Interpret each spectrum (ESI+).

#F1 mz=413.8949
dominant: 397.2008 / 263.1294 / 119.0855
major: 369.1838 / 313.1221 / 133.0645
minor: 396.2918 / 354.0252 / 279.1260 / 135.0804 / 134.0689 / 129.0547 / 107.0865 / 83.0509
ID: Low-mass fragments fit 119.0855 C9H11+, 107.0865 C8H11+. Observed at 50 s.

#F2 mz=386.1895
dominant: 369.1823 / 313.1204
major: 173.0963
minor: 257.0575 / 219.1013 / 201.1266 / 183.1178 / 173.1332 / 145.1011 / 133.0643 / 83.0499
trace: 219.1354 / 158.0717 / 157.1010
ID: Low-mass fragments fit 173.1332 C13H17+, 145.1011 C11H13+, 83.0499 C5H7O+. Observed at 57 s.

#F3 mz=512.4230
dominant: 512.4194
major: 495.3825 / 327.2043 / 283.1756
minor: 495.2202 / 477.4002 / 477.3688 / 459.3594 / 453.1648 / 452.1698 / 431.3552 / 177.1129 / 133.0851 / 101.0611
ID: Low-mass fragments fit 101.0611 C5H9O2+. Observed at 58 s.

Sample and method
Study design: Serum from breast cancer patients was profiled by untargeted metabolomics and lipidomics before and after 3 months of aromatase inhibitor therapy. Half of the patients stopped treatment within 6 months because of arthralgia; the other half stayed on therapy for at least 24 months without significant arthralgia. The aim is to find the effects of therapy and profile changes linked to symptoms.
Run type: pooled QC
Method: positive mode
Study: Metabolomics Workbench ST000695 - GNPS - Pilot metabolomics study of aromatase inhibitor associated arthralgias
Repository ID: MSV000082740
